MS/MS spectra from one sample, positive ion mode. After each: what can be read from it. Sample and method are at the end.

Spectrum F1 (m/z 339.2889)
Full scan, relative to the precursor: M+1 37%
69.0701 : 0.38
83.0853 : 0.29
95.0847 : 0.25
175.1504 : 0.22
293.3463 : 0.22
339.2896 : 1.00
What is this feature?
Ion formula probably C21H39O3+. Possibly formed in the source. Retention 997 s. CE 30.
Assigned peaks: 339.2896 C21H39O3+ precursor | 95.0847 C7H11+ | 83.0853 C6H11+ | 69.0701 C5H9+

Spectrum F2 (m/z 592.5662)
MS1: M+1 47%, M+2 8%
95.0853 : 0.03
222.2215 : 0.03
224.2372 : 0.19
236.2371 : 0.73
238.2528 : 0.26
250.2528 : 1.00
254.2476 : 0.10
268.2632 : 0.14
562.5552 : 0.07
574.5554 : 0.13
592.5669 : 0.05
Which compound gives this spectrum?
A weak lead: Cer 38:2;O2, C38H73NO3, [M+H]+. Retention 997 s. CE 30.
Assigned peaks: 592.5669 C38H74NO3+ precursor | 574.5554 C38H72NO2+ (H2O lost) | 562.5552 C37H72NO2+ (CH2O lost) | 268.2632 C17H34NO+ | 254.2476 C16H32NO+ | 250.2528 C17H32N+ | 238.2528 C16H32N+ | 236.2371 C16H30N+ | 224.2372 C15H30N+

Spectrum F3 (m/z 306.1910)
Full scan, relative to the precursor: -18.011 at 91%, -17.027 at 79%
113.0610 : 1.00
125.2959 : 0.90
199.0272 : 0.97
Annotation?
Ion formula probably C14H28NO6+. A better scan would help confirm this. Some main peaks are unassigned, so the spectrum may be mixed. Retention 992 s. CE 30.

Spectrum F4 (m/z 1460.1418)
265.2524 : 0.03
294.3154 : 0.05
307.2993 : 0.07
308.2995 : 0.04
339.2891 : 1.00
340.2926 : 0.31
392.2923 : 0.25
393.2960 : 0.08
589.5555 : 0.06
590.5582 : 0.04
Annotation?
Probably PE O-36:2, C41H80NO7P, as [2M+H]+. Another ion of the same compound would help confirm this. Retention 993 s. CE 30.
Assigned peaks: 392.2923 C20H43NO4P+ | 339.2891 C21H39O3+ | 307.2993 C21H39O+ | 294.3154 C20H40N+

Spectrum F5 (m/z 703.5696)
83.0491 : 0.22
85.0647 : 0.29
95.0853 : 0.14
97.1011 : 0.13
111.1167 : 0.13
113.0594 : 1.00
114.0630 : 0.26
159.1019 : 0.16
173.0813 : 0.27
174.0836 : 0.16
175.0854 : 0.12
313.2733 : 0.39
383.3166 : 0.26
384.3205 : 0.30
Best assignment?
By mass alone: 173.0813 C9H9N4+, 113.0594 C6H9O2+, 111.1167 C8H15+, 97.1011 C7H13+, 95.0853 C7H11+, 85.0647 C5H9O+, 83.0491 C5H7O+. The spectrum may be mixed. Retention 993 s. CE 30.

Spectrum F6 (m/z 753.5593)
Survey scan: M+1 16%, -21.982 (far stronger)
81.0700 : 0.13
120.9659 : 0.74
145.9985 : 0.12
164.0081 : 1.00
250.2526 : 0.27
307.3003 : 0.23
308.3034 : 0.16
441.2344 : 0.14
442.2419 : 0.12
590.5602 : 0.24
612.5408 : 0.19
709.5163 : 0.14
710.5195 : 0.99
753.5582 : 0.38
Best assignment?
Neutral losses: C2H8NO4P to 612.5408. By mass alone: 81.0700 C6H9+. Retention 993 s. CE 30.

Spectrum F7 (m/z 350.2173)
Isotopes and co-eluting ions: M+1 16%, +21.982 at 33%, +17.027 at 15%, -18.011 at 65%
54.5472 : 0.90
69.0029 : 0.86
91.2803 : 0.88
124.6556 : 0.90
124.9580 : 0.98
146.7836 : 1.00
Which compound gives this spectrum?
Ion formula probably C16H32NO7+. A better scan would help confirm this. Some main peaks are unassigned, so the spectrum may be mixed. Retention 992 s. CE 30.

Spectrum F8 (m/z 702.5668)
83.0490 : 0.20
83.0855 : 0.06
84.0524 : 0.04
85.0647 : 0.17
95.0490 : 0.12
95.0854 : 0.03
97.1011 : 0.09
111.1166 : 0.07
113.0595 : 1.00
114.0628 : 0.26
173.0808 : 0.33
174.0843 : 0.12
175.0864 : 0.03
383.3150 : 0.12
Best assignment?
Formula candidates: C43H76NO6+ (score 0.70, explains 75%). If right, neutral C43H72O6, [M+NH4]+. If C43H76NO6+: fragments: 383.3150 C23H43O4+, 173.0808 C8H13O4+, 113.0595 C6H9O2+, 111.1166 C8H15+, 97.1011 C7H13+, 95.0490 C6H7O+, 85.0647 C5H9O+, 83.0855 C6H11+, 83.0490 C5H7O+. The spectrum may be mixed. Retention 993 s. CE 30.

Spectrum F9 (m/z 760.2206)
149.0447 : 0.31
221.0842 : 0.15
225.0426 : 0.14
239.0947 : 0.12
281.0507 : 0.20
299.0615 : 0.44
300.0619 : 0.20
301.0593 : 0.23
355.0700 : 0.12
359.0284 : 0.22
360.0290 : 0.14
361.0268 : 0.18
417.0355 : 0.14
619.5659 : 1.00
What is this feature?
Unassigned. The spectrum may be mixed. Retention 997 s. CE 30.

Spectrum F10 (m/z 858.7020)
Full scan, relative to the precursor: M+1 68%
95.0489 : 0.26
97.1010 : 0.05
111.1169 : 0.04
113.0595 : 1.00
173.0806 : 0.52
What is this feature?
By mass alone: 173.0806 C8H13O4+, 113.0595 C6H9O2+, 95.0489 C6H7O+. Retention 993 s. CE 30.

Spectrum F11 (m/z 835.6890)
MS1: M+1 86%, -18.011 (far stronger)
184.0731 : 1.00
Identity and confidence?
Ion formula probably C46H96N2O8P+. Likely class: Glycerophospholipids. Retention 995 s. CE 30.
Assigned peaks: 184.0731 C5H15NO4P+

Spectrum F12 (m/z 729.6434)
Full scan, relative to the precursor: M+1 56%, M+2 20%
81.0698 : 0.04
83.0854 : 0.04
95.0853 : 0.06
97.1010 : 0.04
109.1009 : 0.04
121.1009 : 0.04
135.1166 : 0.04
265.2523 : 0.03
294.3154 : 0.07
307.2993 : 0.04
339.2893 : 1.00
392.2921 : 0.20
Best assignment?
Ion formula probably C43H86NO7+. The selected precursor is its M+1 isotope peak. Retention 994 s. CE 30.

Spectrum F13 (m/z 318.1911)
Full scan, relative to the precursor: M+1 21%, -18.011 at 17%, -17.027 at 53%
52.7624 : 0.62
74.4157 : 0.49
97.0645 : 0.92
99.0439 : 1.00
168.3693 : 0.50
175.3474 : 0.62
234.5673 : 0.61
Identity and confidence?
Ion formula probably C15H28NO6+. A better scan would help confirm this. Some main peaks are unassigned, so the spectrum may be mixed. Retention 995 s. CE 30.

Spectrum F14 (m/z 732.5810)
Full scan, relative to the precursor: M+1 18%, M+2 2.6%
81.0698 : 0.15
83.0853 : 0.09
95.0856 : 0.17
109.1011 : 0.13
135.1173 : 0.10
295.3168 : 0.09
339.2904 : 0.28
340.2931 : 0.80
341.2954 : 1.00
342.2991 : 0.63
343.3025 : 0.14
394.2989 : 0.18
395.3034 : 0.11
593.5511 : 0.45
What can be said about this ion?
Ion formula probably C41H81NO7P+. The selected precursor is its M+2 isotope peak. Retention 995 s. CE 30.

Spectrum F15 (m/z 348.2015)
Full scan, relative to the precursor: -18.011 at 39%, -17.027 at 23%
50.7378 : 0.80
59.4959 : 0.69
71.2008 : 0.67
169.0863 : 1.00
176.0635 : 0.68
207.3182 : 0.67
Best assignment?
Ion formula probably C16H30NO7+. Another ion of the same compound would help confirm this. Some main peaks are unassigned, so the spectrum may be mixed. Retention 994 s. CE 30.

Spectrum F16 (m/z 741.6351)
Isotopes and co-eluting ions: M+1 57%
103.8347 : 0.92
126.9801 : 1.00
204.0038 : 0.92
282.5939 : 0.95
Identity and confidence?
The ion is C43H85N2O7+. Another ion of the same compound would help confirm this. Some main peaks are unassigned, so the spectrum may be mixed. Retention 996 s. CE 30.

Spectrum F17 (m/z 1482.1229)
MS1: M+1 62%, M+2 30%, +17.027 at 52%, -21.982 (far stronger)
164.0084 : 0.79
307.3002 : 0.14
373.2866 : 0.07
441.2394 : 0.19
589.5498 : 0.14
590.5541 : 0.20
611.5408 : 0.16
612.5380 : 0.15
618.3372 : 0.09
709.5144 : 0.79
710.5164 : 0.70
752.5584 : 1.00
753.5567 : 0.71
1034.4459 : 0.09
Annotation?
The ion is C82H160N2NaO14P2+. Another ion of the same compound would help confirm this. Some main peaks are unassigned, so the spectrum may be mixed. Retention 996 s. CE 30.

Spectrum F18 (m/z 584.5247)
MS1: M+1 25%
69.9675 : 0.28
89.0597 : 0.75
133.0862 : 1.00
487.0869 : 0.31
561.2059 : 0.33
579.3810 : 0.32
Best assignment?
Ion formula probably C35H70NO5+. A better scan would help confirm this. Retention 993 s. CE 30.

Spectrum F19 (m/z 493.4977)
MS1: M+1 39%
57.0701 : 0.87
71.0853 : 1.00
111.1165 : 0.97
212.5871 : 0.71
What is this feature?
Ion formula probably C33H65O2+. Retention 992 s. CE 30.
Chance of each structure for C33H64O2 [M+H]+: Tritriacontane-16,18-dione, CCCCCCCCCCCCCCCC(=O)CC(=O)CCCCCCCCCCCCCCC, p=0.09 | 12-oxotritriacontanal, CCCCCCCCCCCCCCCCCCCCCC(=O)CCCCCCCCCCC=O, p=0.03 | not listed, p=0.88
Assigned peaks: 111.1165 C8H15+ | 71.0853 C5H11+ | 57.0701 C4H9+

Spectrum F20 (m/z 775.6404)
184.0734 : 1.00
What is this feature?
[M+H]+ of PC O-36:1, C44H88NO7P. The selected precursor is its M+1 isotope peak. The spectrum may be mixed. Retention 993 s. CE 30.

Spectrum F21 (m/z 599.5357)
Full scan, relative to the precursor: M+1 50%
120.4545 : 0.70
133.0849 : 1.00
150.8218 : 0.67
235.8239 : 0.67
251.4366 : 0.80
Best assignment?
Ion formula probably C35H71N2O5+. Another ion of the same compound would help confirm this. Some main peaks are unassigned, so the spectrum may be mixed. Retention 995 s. CE 30.

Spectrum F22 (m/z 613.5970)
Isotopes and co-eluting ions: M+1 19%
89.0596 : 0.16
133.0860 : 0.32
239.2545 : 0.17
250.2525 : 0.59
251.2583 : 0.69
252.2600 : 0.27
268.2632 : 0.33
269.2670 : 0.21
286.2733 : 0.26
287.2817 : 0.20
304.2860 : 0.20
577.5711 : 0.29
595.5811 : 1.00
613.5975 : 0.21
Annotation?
By mass alone: 133.0860 C6H13O3+, 89.0596 C4H9O2+. Often a marker: 133.0860 (polyethylene glycol unit), 89.0596 (polyethylene glycol unit); isomers are possible. Retention 994 s. CE 30.

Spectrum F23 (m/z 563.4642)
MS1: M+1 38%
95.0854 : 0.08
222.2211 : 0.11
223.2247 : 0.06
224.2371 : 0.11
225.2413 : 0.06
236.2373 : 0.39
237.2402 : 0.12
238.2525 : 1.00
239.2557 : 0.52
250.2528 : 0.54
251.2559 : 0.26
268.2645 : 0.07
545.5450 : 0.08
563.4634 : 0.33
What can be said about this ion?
The ion is C33H64NaO5+. Another ion of the same compound would help confirm this. Some main peaks are unassigned, so the spectrum may be mixed. Retention 993 s. CE 30.

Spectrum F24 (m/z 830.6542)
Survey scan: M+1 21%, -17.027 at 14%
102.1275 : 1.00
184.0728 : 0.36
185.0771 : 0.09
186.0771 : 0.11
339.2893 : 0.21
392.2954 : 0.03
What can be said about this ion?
Ion formula probably C47H91NO8P+. Retention 993 s. CE 30.

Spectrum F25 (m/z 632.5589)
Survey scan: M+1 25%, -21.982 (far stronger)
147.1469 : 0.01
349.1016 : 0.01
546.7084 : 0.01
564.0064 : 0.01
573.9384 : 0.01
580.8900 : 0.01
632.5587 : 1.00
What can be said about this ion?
The ion is C38H75NNaO4+. Another ion of the same compound would help confirm this. Retention 993 s. CE 30.

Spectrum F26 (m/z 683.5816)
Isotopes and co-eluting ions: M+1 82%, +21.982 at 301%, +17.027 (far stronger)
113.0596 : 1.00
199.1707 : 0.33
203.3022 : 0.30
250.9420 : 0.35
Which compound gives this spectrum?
Ion C41H79O7+, likely [M+H]+ of C41H78O7; structure open. Another ion of the same compound would help confirm this. Retention 996 s. CE 30.
Assigned peaks: 113.0596 C6H9O2+

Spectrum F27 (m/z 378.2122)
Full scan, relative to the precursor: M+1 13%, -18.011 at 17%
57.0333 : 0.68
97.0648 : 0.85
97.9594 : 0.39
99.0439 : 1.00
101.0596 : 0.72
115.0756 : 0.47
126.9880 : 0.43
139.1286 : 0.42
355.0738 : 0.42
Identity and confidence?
The ion is C17H32NO8+. A better scan would help confirm this. Retention 993 s. CE 30.
Assigned peaks: 126.9880 CH3O7+ | 115.0756 C6H11O2+ | 101.0596 C5H9O2+ | 99.0439 C5H7O2+ | 97.0648 C6H9O+ | 57.0333 C3H5O+

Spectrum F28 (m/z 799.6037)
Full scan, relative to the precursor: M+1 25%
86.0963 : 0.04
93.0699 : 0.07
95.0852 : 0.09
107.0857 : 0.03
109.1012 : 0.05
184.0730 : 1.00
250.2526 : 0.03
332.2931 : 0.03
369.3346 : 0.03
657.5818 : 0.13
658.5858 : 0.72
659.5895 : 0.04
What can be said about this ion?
The ion is C45H85NO8P+. Likely class: Glycerophospholipids. The selected precursor is its M+1 isotope peak. Retention 995 s. CE 30.

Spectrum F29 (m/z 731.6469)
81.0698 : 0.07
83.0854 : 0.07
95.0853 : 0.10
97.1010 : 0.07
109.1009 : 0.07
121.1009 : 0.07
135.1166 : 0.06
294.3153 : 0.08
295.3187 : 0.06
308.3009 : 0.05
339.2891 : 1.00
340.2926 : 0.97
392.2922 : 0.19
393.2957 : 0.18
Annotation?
By mass alone: 135.1166 C10H15+, 121.1009 C9H13+, 109.1009 C8H13+, 97.1010 C7H13+, 95.0853 C7H11+, 83.0854 C6H11+, 81.0698 C6H9+. The spectrum may be mixed. Retention 993 s. CE 30.

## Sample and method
Source: Caenorhabditis elegans
Instrument: Thermo Orbitrap ID-X Tribrid
This injection: time: day 1 adult; material: whole worms (day 1 adults); genotype: wild type; medium: NGM plates with OP50, 51 mM NaCl; method: positive mode lipidomics, C18; chromatography: Reversed phase; Thermo Accucore Vanquish C18+ UHPLC (100 x 2.1mm, 1.5um)
Project: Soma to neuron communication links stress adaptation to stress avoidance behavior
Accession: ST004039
